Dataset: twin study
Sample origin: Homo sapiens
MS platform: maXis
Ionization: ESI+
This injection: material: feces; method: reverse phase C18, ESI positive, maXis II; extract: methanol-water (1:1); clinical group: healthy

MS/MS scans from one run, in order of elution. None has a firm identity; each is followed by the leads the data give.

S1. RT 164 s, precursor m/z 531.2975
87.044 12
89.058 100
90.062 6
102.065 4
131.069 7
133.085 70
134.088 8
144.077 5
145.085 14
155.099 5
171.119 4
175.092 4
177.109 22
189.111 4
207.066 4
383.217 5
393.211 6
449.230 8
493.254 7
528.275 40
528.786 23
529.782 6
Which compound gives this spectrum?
Fragments with one fitting formula: 89.058 C4H9O2+, 87.044 C4H7O2+. Often a marker: 89.058 (polyethylene glycol unit); isomers are possible. No confident formula. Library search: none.

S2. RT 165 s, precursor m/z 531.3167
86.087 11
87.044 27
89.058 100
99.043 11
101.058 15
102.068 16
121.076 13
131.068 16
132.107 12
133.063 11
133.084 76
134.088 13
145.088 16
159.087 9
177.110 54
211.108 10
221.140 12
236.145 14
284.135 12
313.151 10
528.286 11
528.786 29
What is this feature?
Fragments with one fitting formula: 89.058 C4H9O2+, 87.044 C4H7O2+. Often a marker: 89.058 (polyethylene glycol unit); isomers are possible. No confident formula. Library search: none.

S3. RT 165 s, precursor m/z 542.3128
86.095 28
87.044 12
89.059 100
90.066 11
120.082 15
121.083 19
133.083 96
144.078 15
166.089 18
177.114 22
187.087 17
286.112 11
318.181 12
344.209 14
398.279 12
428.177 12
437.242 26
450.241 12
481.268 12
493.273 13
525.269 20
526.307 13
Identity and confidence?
Fragments with one fitting formula: 89.059 C4H9O2+, 87.044 C4H7O2+. Often a marker: 89.059 (polyethylene glycol unit); isomers are possible. No confident formula. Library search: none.
